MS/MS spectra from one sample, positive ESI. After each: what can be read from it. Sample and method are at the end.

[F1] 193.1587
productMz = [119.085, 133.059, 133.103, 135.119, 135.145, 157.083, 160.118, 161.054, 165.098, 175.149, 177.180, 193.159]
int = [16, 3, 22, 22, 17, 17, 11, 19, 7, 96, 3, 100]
Likely formula C13H20O ([M+H]+, ion C13H21O+). A better scan would help confirm this. Confidence 0.88. It comes off at 3.9 min.
Candidates for C13H20O [M+H]+, with the chance of each: Ionone, CC(=O)C=CC1C(C)=CCCC1(C)C, p=0.30; beta-ionone, CC(=O)C=CC1=C(C)CCCC1(C)C, p=0.11; gamma-ionone, C=C1CCCC(C)(C)C1C=CC(C)=O, p=0.04; other, p=0.55
Peaks: m/z 193.159 C13H21O+ precursor; m/z 175.149 C13H19+ (loss of H2O); m/z 119.085 C9H11+ (loss of C4H10O)

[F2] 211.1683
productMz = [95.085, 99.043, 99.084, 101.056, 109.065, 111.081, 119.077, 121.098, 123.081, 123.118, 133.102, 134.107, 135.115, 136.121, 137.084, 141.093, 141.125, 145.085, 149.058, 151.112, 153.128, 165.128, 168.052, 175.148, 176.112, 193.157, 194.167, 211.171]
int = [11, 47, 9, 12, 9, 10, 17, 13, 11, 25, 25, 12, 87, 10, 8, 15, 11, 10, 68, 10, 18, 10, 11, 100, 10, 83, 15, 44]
Likely formula C13H22O2 ([M+H]+, ion C13H23O2+). Confidence 0.70. It comes off at 3.9 min.
Candidates for C13H22O2 [M+H]+, with the chance of each: Octahydro-2,5,5,8a-tetramethyl-7H-1-benzopyran-7-one, CC1CCC2C(C)(C)CC(=O)CC2(C)O1, p=0.05; CC(C)C1CCC2(C)OC(=O)C(C)C2C1, p=0.04; 6-methyl-2-(2-oxopropyl)-3-propan-2-ylcyclohexan-1-one, CC(=O)CC1C(=O)C(C)CCC1C(C)C, p=0.04; other, p=0.87
Peaks: m/z 211.171 C13H23O2+ precursor; m/z 193.157 C13H21O+ (loss of H2O); m/z 175.148 C13H19+ (loss of 2 H2O); m/z 165.128 C11H17O+ (loss of C2H6O); m/z 153.128 C10H17O+ (loss of C3H6O); m/z 151.112 C10H15O+ (loss of C3H8O); m/z 133.102 C10H13+ (loss of C3H10O2); m/z 123.118 C9H15+ (loss of C4H8O2); m/z 123.081 C8H11O+ (loss of C5H12O); m/z 111.081 C7H11O+; m/z 109.065 C7H9O+; m/z 99.043 C5H7O2+; m/z 95.085 C7H11+

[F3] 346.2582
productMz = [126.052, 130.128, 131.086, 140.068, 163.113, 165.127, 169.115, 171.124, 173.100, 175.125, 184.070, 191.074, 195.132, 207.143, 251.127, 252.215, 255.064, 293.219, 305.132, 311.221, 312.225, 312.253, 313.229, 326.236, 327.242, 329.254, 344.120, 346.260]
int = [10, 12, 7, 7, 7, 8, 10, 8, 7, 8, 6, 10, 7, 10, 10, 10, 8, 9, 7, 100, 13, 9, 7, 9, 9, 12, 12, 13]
The ion is C18H36NO5+. A better scan would help confirm this. Confidence 0.91. It comes off at 3.9 min.
Peaks: m/z 346.260 C18H36NO5+ precursor; m/z 311.221 C18H31O4+ (loss of H2O + NH3); m/z 165.127 C11H17O+; m/z 131.086 C10H11+

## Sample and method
Source: Homo sapiens
Mass spectrometer: maXis
Preparation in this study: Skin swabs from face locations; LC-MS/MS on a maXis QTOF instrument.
Material: facial skin swab
Time: end of washout, week 4
Treatment: no cleanser (washout, water only)
Title: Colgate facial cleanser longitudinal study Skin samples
